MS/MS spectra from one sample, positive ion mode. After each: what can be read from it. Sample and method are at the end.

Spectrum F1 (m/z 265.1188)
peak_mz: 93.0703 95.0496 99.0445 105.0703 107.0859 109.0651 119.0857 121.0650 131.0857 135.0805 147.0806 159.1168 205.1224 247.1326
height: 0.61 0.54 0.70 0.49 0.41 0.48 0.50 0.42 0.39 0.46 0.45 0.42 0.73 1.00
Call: Ion formula C13H17N2O4+; adduct and structure open. Class: Carboxylic acids and derivatives. A better scan would help confirm this. (p = 0.98). Observed at 3.7 min.
Peak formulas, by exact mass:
- 93.0703 = C7H9+ (loss of C6H8N2O4)
- 95.0496 = C6H7O+ (loss of C7H10N2O3)
- 99.0445 = C5H7O2+ (loss of C8H10N2O2)
- 105.0703 = C8H9+ (loss of C5H8N2O4)
- 107.0859 = C8H11+ (loss of C5H6N2O4)
- 109.0651 = C7H9O+ (loss of C6H8N2O3)
- 119.0857 = C9H11+ (loss of C4H6N2O4)
- 121.0650 = C8H9O+ (loss of C5H8N2O3)
- 131.0857 = C10H11+ (loss of C3H6N2O4)
- 135.0805 = C9H11O+ (loss of C4H6N2O3)
- 147.0806 = C10H11O+ (loss of C3H6N2O3)
- 159.1168 = C12H15+ (loss of CH2N2O4)

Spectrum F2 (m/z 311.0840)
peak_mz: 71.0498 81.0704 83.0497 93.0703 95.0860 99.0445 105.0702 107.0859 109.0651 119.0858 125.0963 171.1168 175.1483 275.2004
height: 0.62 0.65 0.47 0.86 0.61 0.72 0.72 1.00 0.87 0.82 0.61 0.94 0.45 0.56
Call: Likely Sulfadimethoxine, COc1cc(NS(=O)(=O)c2ccc(N)cc2)nc(OC)n1 or a close isomer (C12H14N4O4S, [M+H]+). A better scan would help confirm this. (p = 0.84). Observed at 3.7 min.
Peak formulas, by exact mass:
- 71.0498 = C4H7O+
- 81.0704 = C6H9+
- 83.0497 = C5H7O+
- 93.0703 = C7H9+
- 95.0860 = C7H11+
- 99.0445 = C5H7O2+
- 105.0702 = C8H9+
- 107.0859 = C8H11+
- 109.0651 = C7H9O+
- 119.0858 = C9H11+ (loss of C3H4N4O4S)
- 125.0963 = C8H13O+ (loss of C4H2N4O3S)
Candidates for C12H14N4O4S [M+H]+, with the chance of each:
- Sulfadimethoxine, COc1cc(NS(=O)(=O)c2ccc(N)cc2)nc(OC)n1: 0.35
- Sulfadoxine, COc1ncnc(NS(=O)(=O)c2ccc(N)cc2)c1OC: 0.07
- sulphamoprine, COc1cc(OC)nc(NS(=O)(=O)c2ccc(N)cc2)n1: 0.05
- not listed: 0.53

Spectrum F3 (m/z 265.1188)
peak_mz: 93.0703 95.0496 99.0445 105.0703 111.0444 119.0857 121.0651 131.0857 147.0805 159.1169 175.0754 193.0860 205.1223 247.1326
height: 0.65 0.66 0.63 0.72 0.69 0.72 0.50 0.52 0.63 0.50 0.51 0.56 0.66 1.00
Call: Ion formula C13H17N2O4+; adduct and structure open. (p = 0.93). Observed at 3.7 min.
Peak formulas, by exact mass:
- 93.0703 = C7H9+ (loss of C6H8N2O4)
- 95.0496 = C6H7O+ (loss of C7H10N2O3)
- 99.0445 = C5H7O2+ (loss of C8H10N2O2)
- 105.0703 = C8H9+ (loss of C5H8N2O4)
- 111.0444 = C6H7O2+ (loss of C7H10N2O2)
- 119.0857 = C9H11+ (loss of C4H6N2O4)
- 121.0651 = C8H9O+ (loss of C5H8N2O3)
- 131.0857 = C10H11+ (loss of C3H6N2O4)
- 147.0805 = C10H11O+ (loss of C3H6N2O3)
- 159.1169 = C12H15+ (loss of CH2N2O4)
- 175.0754 = C11H11O2+ (loss of C2H6N2O2)
- 193.0860 = C11H13O3+ (loss of C2H4N2O)

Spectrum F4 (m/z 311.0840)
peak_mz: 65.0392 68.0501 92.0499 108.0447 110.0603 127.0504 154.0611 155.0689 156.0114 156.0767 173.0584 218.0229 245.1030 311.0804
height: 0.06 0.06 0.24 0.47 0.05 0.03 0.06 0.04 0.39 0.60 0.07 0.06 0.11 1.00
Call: Likely Sulfadimethoxine, COc1cc(NS(=O)(=O)c2ccc(N)cc2)nc(OC)n1 or a close isomer (C12H14N4O4S, [M+H]+). (p = 0.78). Observed at 3.8 min.
Peak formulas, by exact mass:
- 65.0392 = C5H5+
- 68.0501 = C4H6N+
- 92.0499 = C6H6N+
- 108.0447 = C6H6NO+
- 110.0603 = C6H8NO+
- 127.0504 = C5H7N2O2+ (loss of C7H8N2O2S)
- 154.0611 = C6H8N3O2+ (loss of C6H7NO2S)
- 156.0114 = C6H6NO2S+ (loss of C6H9N3O2)
- 156.0767 = C6H10N3O2+ (loss of C6H5NO2S)
- 173.0584 = C9H7N3O+•
- 218.0229 = C6H8N3O4S+ (loss of C6H7N)
- 245.1030 = C12H13N4O2+ (loss of H2O2S)
- 311.0804 = C12H15N4O4S+ (precursor)
Candidates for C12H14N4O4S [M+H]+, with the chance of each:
- Sulfadimethoxine, COc1cc(NS(=O)(=O)c2ccc(N)cc2)nc(OC)n1: 0.37
- Sulfadoxine, COc1ncnc(NS(=O)(=O)c2ccc(N)cc2)c1OC: 0.11
- sulphamoprine, COc1cc(OC)nc(NS(=O)(=O)c2ccc(N)cc2)n1: 0.04
- not listed: 0.48

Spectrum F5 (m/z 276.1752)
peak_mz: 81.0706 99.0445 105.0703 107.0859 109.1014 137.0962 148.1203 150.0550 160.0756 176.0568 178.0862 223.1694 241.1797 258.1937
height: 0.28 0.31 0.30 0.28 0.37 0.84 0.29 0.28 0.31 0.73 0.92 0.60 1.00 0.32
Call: Best ion formula, uncertain: C20H22N+. The call may need more than this one scan. Some main peaks are unassigned, so the spectrum may be mixed. Observed at 3.7 min.

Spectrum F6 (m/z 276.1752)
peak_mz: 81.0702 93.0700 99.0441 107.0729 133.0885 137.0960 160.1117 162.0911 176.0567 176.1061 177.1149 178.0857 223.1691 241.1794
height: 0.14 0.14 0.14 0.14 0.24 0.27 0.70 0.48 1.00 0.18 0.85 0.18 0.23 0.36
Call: Best ion formula, uncertain: C20H22N+. The call may need more than this one scan. Observed at 3.8 min.

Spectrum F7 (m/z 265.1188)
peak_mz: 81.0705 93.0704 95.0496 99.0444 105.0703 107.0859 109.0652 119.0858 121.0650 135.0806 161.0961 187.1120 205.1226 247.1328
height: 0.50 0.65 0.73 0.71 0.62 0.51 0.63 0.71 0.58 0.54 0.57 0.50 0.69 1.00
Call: Ion formula C13H17N2O4+; adduct and structure open. A better scan would help confirm this. (p = 0.98). Observed at 3.8 min.
Peak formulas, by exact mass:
- 81.0705 = C6H9+ (loss of C7H8N2O4)
- 93.0704 = C7H9+ (loss of C6H8N2O4)
- 95.0496 = C6H7O+ (loss of C7H10N2O3)
- 99.0444 = C5H7O2+ (loss of C8H10N2O2)
- 105.0703 = C8H9+ (loss of C5H8N2O4)
- 107.0859 = C8H11+ (loss of C5H6N2O4)
- 109.0652 = C7H9O+ (loss of C6H8N2O3)
- 119.0858 = C9H11+ (loss of C4H6N2O4)
- 121.0650 = C8H9O+ (loss of C5H8N2O3)
- 135.0806 = C9H11O+ (loss of C4H6N2O3)
- 161.0961 = C11H13O+ (loss of C2H4N2O3)

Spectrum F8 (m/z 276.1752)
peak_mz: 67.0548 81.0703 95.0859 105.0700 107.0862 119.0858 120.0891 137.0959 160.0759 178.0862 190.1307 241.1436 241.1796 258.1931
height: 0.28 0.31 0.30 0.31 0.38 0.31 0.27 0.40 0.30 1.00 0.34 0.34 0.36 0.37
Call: Best ion formula, uncertain: C20H22N+. The call may need more than this one scan. Some main peaks are unassigned, so the spectrum may be mixed. Observed at 3.7 min.

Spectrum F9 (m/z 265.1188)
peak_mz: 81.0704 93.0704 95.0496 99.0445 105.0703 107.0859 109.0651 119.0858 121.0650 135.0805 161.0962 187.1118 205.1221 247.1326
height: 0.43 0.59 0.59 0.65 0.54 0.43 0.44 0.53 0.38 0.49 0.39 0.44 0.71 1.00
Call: Ion formula C13H17N2O4+; adduct and structure open. Class: Carboxylic acids and derivatives. A better scan would help confirm this. (p = 0.98). Observed at 3.8 min.
Peak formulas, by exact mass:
- 81.0704 = C6H9+ (loss of C7H8N2O4)
- 93.0704 = C7H9+ (loss of C6H8N2O4)
- 95.0496 = C6H7O+ (loss of C7H10N2O3)
- 99.0445 = C5H7O2+ (loss of C8H10N2O2)
- 105.0703 = C8H9+ (loss of C5H8N2O4)
- 107.0859 = C8H11+ (loss of C5H6N2O4)
- 109.0651 = C7H9O+ (loss of C6H8N2O3)
- 119.0858 = C9H11+ (loss of C4H6N2O4)
- 121.0650 = C8H9O+ (loss of C5H8N2O3)
- 135.0805 = C9H11O+ (loss of C4H6N2O3)
- 161.0962 = C11H13O+ (loss of C2H4N2O3)

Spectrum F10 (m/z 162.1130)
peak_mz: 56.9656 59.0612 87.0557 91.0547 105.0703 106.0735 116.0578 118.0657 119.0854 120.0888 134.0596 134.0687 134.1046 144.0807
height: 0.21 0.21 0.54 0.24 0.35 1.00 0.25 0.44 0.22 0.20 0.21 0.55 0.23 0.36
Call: Ion formula C7H16NO3+; adduct and structure open. A better scan would help confirm this. Some main peaks are unassigned, so the spectrum may be mixed. Observed at 3.7 min.

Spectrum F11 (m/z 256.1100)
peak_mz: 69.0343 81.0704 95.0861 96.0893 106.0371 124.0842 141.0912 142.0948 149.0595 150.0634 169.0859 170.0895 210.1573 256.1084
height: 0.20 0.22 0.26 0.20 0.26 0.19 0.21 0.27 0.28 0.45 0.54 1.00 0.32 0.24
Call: Low-mass fragments fit 95.0861 C7H11+, 81.0704 C6H9+, 69.0343 C4H5O+. Formula: undetermined. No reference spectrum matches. Observed at 3.8 min.

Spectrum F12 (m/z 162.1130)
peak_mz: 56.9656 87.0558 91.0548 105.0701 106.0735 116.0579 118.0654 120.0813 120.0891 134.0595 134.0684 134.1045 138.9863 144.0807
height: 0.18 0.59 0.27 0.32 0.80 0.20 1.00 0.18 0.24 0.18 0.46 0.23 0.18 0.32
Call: Ion formula C7H16NO3+; adduct and structure open. A better scan would help confirm this. Some main peaks are unassigned, so the spectrum may be mixed. Observed at 3.7 min.

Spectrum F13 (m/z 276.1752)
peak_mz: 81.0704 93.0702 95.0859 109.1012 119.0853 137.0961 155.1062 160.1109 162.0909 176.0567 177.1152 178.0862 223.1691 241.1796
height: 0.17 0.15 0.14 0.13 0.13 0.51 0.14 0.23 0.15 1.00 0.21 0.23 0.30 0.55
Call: Best ion formula, uncertain: C20H22N+. The call may need more than this one scan. Observed at 3.8 min.

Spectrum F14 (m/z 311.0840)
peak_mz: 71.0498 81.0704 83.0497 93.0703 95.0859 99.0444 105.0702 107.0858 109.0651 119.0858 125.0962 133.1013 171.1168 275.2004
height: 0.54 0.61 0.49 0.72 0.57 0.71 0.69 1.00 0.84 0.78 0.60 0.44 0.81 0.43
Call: Likely Sulfadimethoxine, COc1cc(NS(=O)(=O)c2ccc(N)cc2)nc(OC)n1 or a close isomer (C12H14N4O4S, [M+H]+). A better scan would help confirm this. (p = 0.83). Observed at 3.7 min.
Peak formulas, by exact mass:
- 71.0498 = C4H7O+
- 81.0704 = C6H9+
- 83.0497 = C5H7O+
- 93.0703 = C7H9+
- 95.0859 = C7H11+
- 99.0444 = C5H7O2+
- 105.0702 = C8H9+
- 107.0858 = C8H11+
- 109.0651 = C7H9O+
- 119.0858 = C9H11+ (loss of C3H4N4O4S)
- 125.0962 = C8H13O+ (loss of C4H2N4O3S)
- 133.1013 = C10H13+ (loss of C2H2N4O4S)
Candidates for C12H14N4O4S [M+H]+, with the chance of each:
- Sulfadimethoxine, COc1cc(NS(=O)(=O)c2ccc(N)cc2)nc(OC)n1: 0.35
- Sulfadoxine, COc1ncnc(NS(=O)(=O)c2ccc(N)cc2)c1OC: 0.07
- sulphamoprine, COc1cc(OC)nc(NS(=O)(=O)c2ccc(N)cc2)n1: 0.05
- not listed: 0.53

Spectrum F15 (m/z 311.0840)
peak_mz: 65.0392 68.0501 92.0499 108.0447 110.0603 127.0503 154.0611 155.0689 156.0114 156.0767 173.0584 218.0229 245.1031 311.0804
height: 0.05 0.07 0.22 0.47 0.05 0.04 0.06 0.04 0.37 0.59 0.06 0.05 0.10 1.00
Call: Likely Sulfadimethoxine, COc1cc(NS(=O)(=O)c2ccc(N)cc2)nc(OC)n1 or a close isomer (C12H14N4O4S, [M+H]+). (p = 0.78). Observed at 3.8 min.
Peak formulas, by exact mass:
- 65.0392 = C5H5+
- 68.0501 = C4H6N+
- 92.0499 = C6H6N+
- 108.0447 = C6H6NO+
- 110.0603 = C6H8NO+
- 127.0503 = C5H7N2O2+ (loss of C7H8N2O2S)
- 154.0611 = C6H8N3O2+ (loss of C6H7NO2S)
- 156.0114 = C6H6NO2S+ (loss of C6H9N3O2)
- 156.0767 = C6H10N3O2+ (loss of C6H5NO2S)
- 173.0584 = C9H7N3O+•
- 218.0229 = C6H8N3O4S+ (loss of C6H7N)
- 245.1031 = C12H13N4O2+ (loss of H2O2S)
- 311.0804 = C12H15N4O4S+ (precursor)
Candidates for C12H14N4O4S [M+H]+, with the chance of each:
- Sulfadimethoxine, COc1cc(NS(=O)(=O)c2ccc(N)cc2)nc(OC)n1: 0.37
- Sulfadoxine, COc1ncnc(NS(=O)(=O)c2ccc(N)cc2)c1OC: 0.11
- sulphamoprine, COc1cc(OC)nc(NS(=O)(=O)c2ccc(N)cc2)n1: 0.04
- not listed: 0.48

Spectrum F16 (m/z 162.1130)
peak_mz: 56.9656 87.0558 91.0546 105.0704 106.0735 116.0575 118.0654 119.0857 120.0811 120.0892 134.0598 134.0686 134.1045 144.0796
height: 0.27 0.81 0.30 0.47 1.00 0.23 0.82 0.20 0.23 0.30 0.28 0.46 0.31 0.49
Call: Ion formula C7H16NO3+; adduct and structure open. Observed at 3.7 min.

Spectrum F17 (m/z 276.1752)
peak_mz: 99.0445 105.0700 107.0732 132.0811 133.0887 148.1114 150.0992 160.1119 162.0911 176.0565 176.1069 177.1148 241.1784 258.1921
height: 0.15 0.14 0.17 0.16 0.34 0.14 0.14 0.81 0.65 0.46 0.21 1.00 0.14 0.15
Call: Best ion formula, uncertain: C20H22N+. The call may need more than this one scan. Observed at 3.8 min.

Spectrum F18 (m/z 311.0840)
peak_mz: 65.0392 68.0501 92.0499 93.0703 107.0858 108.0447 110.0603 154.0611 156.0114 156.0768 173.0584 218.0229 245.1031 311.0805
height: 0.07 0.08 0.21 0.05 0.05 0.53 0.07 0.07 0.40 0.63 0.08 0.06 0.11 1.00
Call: Likely Sulfadimethoxine, COc1cc(NS(=O)(=O)c2ccc(N)cc2)nc(OC)n1 or a close isomer (C12H14N4O4S, [M+H]+). (p = 0.78). Observed at 3.8 min.
Peak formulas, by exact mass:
- 65.0392 = C5H5+
- 68.0501 = C4H6N+
- 92.0499 = C6H6N+
- 93.0703 = C7H9+
- 107.0858 = C8H11+
- 108.0447 = C6H6NO+
- 110.0603 = C6H8NO+
- 154.0611 = C6H8N3O2+ (loss of C6H7NO2S)
- 156.0114 = C6H6NO2S+ (loss of C6H9N3O2)
- 156.0768 = C6H10N3O2+ (loss of C6H5NO2S)
- 173.0584 = C9H7N3O+•
- 218.0229 = C6H8N3O4S+ (loss of C6H7N)
- 245.1031 = C12H13N4O2+ (loss of H2O2S)
- 311.0805 = C12H15N4O4S+ (precursor)
Candidates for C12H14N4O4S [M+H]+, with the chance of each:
- Sulfadimethoxine, COc1cc(NS(=O)(=O)c2ccc(N)cc2)nc(OC)n1: 0.37
- Sulfadoxine, COc1ncnc(NS(=O)(=O)c2ccc(N)cc2)c1OC: 0.11
- sulphamoprine, COc1cc(OC)nc(NS(=O)(=O)c2ccc(N)cc2)n1: 0.04
- not listed: 0.48

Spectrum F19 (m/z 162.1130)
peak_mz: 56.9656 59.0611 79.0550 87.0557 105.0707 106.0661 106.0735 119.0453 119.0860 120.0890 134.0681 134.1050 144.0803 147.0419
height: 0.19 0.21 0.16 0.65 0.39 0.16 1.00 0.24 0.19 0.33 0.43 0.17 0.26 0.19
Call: Ion formula C7H16NO3+; adduct and structure open. A better scan would help confirm this. Some main peaks are unassigned, so the spectrum may be mixed. Observed at 3.7 min.

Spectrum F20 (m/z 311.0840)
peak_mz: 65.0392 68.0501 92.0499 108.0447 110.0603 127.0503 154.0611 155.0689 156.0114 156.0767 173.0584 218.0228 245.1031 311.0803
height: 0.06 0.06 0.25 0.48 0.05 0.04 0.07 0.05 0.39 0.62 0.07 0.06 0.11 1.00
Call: Likely Sulfadimethoxine, COc1cc(NS(=O)(=O)c2ccc(N)cc2)nc(OC)n1 (C12H14N4O4S, [M+H]+). Class: Benzene and substituted derivatives. (p = 0.79). Observed at 3.8 min.
Peak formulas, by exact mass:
- 65.0392 = C5H5+
- 68.0501 = C4H6N+
- 92.0499 = C6H6N+ from *c1ccc(N)cc1
- 108.0447 = C6H6NO+
- 110.0603 = C6H8NO+
- 127.0503 = C5H7N2O2+ (loss of C7H8N2O2S)
- 154.0611 = C6H8N3O2+ from *Nc1cc(OC)nc(OC)n1
- 156.0114 = C6H6NO2S+ from *S(=O)(=O)c1ccc(N)cc1
- 156.0767 = C6H10N3O2+ from *Nc1cc(OC)nc(OC)n1
- 173.0584 = C9H7N3O+•
- 218.0228 = C6H8N3O4S+ from *S(=O)(=O)Nc1cc(OC)nc(OC)n1
- 245.1031 = C12H13N4O2+ (loss of H2O2S)
- 311.0803 = C12H15N4O4S+ (precursor)
Candidates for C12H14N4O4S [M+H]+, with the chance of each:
- Sulfadimethoxine, COc1cc(NS(=O)(=O)c2ccc(N)cc2)nc(OC)n1: 0.79
- sulphamoprine, COc1cc(OC)nc(NS(=O)(=O)c2ccc(N)cc2)n1: 0.09
- Sulfadoxine, COc1ncnc(NS(=O)(=O)c2ccc(N)cc2)c1OC: 0.05
- not listed: 0.07

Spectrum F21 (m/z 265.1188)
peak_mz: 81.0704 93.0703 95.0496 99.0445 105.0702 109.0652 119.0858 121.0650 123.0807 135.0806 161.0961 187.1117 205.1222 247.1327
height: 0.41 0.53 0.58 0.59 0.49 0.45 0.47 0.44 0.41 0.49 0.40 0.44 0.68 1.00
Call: Ion formula C13H17N2O4+; adduct and structure open. Class: Carboxylic acids and derivatives. A better scan would help confirm this. (p = 0.98). Observed at 3.7 min.
Peak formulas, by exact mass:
- 81.0704 = C6H9+ (loss of C7H8N2O4)
- 93.0703 = C7H9+ (loss of C6H8N2O4)
- 95.0496 = C6H7O+ (loss of C7H10N2O3)
- 99.0445 = C5H7O2+ (loss of C8H10N2O2)
- 105.0702 = C8H9+ (loss of C5H8N2O4)
- 109.0652 = C7H9O+ (loss of C6H8N2O3)
- 119.0858 = C9H11+ (loss of C4H6N2O4)
- 121.0650 = C8H9O+ (loss of C5H8N2O3)
- 123.0807 = C8H11O+ (loss of C5H6N2O3)
- 135.0806 = C9H11O+ (loss of C4H6N2O3)
- 161.0961 = C11H13O+ (loss of C2H4N2O3)

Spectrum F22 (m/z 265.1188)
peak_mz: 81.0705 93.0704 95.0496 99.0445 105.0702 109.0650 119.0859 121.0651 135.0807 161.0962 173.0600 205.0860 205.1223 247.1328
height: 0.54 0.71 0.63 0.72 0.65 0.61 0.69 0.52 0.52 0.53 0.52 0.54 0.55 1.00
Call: Ion formula C13H17N2O4+; adduct and structure open. A better scan would help confirm this. (p = 0.98). Observed at 3.8 min.
Peak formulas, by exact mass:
- 81.0705 = C6H9+ (loss of C7H8N2O4)
- 93.0704 = C7H9+ (loss of C6H8N2O4)
- 95.0496 = C6H7O+ (loss of C7H10N2O3)
- 99.0445 = C5H7O2+ (loss of C8H10N2O2)
- 105.0702 = C8H9+ (loss of C5H8N2O4)
- 109.0650 = C7H9O+ (loss of C6H8N2O3)
- 119.0859 = C9H11+ (loss of C4H6N2O4)
- 121.0651 = C8H9O+ (loss of C5H8N2O3)
- 135.0807 = C9H11O+ (loss of C4H6N2O3)
- 161.0962 = C11H13O+ (loss of C2H4N2O3)
- 173.0600 = C11H9O2+ (loss of C2H8N2O2)
- 205.0860 = C12H13O3+ (loss of CH4N2O)

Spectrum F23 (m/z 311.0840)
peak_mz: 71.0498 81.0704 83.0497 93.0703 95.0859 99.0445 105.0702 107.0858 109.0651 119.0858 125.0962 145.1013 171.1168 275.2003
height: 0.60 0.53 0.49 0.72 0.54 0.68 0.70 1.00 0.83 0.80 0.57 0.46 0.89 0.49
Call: Likely Sulfadimethoxine, COc1cc(NS(=O)(=O)c2ccc(N)cc2)nc(OC)n1 or a close isomer (C12H14N4O4S, [M+H]+). Class: Benzene and substituted derivatives. A better scan would help confirm this. (p = 0.84). Observed at 3.7 min.
Peak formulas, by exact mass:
- 71.0498 = C4H7O+
- 81.0704 = C6H9+
- 83.0497 = C5H7O+
- 93.0703 = C7H9+
- 95.0859 = C7H11+
- 99.0445 = C5H7O2+
- 105.0702 = C8H9+
- 107.0858 = C8H11+
- 109.0651 = C7H9O+
- 119.0858 = C9H11+ (loss of C3H4N4O4S)
- 125.0962 = C8H13O+ (loss of C4H2N4O3S)
Candidates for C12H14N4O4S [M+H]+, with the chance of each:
- Sulfadimethoxine, COc1cc(NS(=O)(=O)c2ccc(N)cc2)nc(OC)n1: 0.35
- Sulfadoxine, COc1ncnc(NS(=O)(=O)c2ccc(N)cc2)c1OC: 0.07
- sulphamoprine, COc1cc(OC)nc(NS(=O)(=O)c2ccc(N)cc2)n1: 0.05
- not listed: 0.53

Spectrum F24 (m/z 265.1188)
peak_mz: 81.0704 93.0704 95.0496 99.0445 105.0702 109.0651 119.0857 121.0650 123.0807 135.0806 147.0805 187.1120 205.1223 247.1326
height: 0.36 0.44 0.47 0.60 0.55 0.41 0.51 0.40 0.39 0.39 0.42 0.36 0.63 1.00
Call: Ion formula C13H17N2O4+; adduct and structure open. Class: Carboxylic acids and derivatives. A better scan would help confirm this. (p = 0.98). Observed at 3.7 min.
Peak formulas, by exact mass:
- 81.0704 = C6H9+ (loss of C7H8N2O4)
- 93.0704 = C7H9+ (loss of C6H8N2O4)
- 95.0496 = C6H7O+ (loss of C7H10N2O3)
- 99.0445 = C5H7O2+ (loss of C8H10N2O2)
- 105.0702 = C8H9+ (loss of C5H8N2O4)
- 109.0651 = C7H9O+ (loss of C6H8N2O3)
- 119.0857 = C9H11+ (loss of C4H6N2O4)
- 121.0650 = C8H9O+ (loss of C5H8N2O3)
- 123.0807 = C8H11O+ (loss of C5H6N2O3)
- 135.0806 = C9H11O+ (loss of C4H6N2O3)
- 147.0805 = C10H11O+ (loss of C3H6N2O3)

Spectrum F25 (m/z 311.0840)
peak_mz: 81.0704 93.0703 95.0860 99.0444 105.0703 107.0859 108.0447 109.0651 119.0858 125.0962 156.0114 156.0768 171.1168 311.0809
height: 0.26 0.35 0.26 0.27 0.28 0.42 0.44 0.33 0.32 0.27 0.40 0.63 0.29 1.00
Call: Likely Sulfadimethoxine, COc1cc(NS(=O)(=O)c2ccc(N)cc2)nc(OC)n1 or a close isomer (C12H14N4O4S, [M+H]+). A better scan would help confirm this. (p = 0.83). Observed at 3.7 min.
Peak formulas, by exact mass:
- 81.0704 = C6H9+
- 93.0703 = C7H9+
- 95.0860 = C7H11+
- 99.0444 = C5H7O2+
- 105.0703 = C8H9+
- 107.0859 = C8H11+
- 108.0447 = C6H6NO+
- 109.0651 = C7H9O+
- 119.0858 = C9H11+ (loss of C3H4N4O4S)
- 125.0962 = C8H13O+ (loss of C4H2N4O3S)
- 156.0114 = C6H6NO2S+ (loss of C6H9N3O2)
- 156.0768 = C6H10N3O2+ (loss of C6H5NO2S)
- 311.0809 = C12H15N4O4S+ (precursor)
Candidates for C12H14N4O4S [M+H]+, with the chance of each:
- Sulfadimethoxine, COc1cc(NS(=O)(=O)c2ccc(N)cc2)nc(OC)n1: 0.35
- Sulfadoxine, COc1ncnc(NS(=O)(=O)c2ccc(N)cc2)c1OC: 0.07
- sulphamoprine, COc1cc(OC)nc(NS(=O)(=O)c2ccc(N)cc2)n1: 0.05
- not listed: 0.53

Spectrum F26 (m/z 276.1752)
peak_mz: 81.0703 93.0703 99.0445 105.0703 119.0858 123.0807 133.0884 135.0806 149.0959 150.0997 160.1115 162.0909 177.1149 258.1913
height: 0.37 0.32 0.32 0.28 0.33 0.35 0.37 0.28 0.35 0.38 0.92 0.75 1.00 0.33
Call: Best ion formula, uncertain: C20H22N+. The call may need more than this one scan. Observed at 3.8 min.

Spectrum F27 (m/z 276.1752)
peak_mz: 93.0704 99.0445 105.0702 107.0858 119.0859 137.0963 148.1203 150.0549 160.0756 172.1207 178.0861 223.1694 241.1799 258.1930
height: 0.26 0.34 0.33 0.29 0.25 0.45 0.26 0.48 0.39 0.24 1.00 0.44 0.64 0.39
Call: Best ion formula, uncertain: C20H22N+. The call may need more than this one scan. Some main peaks are unassigned, so the spectrum may be mixed. Observed at 3.7 min.

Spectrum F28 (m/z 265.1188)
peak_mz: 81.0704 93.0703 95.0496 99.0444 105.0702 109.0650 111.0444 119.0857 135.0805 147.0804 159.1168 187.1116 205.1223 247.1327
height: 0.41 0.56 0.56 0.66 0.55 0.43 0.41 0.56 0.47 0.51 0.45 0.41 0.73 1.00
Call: Ion formula C13H17N2O4+; adduct and structure open. A better scan would help confirm this. (p = 0.98). Observed at 3.7 min.
Peak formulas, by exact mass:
- 81.0704 = C6H9+ (loss of C7H8N2O4)
- 93.0703 = C7H9+ (loss of C6H8N2O4)
- 95.0496 = C6H7O+ (loss of C7H10N2O3)
- 99.0444 = C5H7O2+ (loss of C8H10N2O2)
- 105.0702 = C8H9+ (loss of C5H8N2O4)
- 109.0650 = C7H9O+ (loss of C6H8N2O3)
- 111.0444 = C6H7O2+ (loss of C7H10N2O2)
- 119.0857 = C9H11+ (loss of C4H6N2O4)
- 135.0805 = C9H11O+ (loss of C4H6N2O3)
- 147.0804 = C10H11O+ (loss of C3H6N2O3)
- 159.1168 = C12H15+ (loss of CH2N2O4)

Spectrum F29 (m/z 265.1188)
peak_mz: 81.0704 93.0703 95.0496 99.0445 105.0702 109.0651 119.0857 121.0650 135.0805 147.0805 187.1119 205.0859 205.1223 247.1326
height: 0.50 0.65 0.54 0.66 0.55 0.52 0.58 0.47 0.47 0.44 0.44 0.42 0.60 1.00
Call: Ion formula C13H17N2O4+; adduct and structure open. A better scan would help confirm this. (p = 0.98). Observed at 3.8 min.
Peak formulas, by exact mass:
- 81.0704 = C6H9+ (loss of C7H8N2O4)
- 93.0703 = C7H9+ (loss of C6H8N2O4)
- 95.0496 = C6H7O+ (loss of C7H10N2O3)
- 99.0445 = C5H7O2+ (loss of C8H10N2O2)
- 105.0702 = C8H9+ (loss of C5H8N2O4)
- 109.0651 = C7H9O+ (loss of C6H8N2O3)
- 119.0857 = C9H11+ (loss of C4H6N2O4)
- 121.0650 = C8H9O+ (loss of C5H8N2O3)
- 135.0805 = C9H11O+ (loss of C4H6N2O3)
- 147.0805 = C10H11O+ (loss of C3H6N2O3)
- 205.0859 = C12H13O3+ (loss of CH4N2O)

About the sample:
Source given for the study: chemicals
Acquired on: Q Exactive Plus
Sample metadata: dose: 1 uM; material: carnitine; time: 10080 min; setting: Metal surface
Dataset: Swabbing Project Massive Documents data
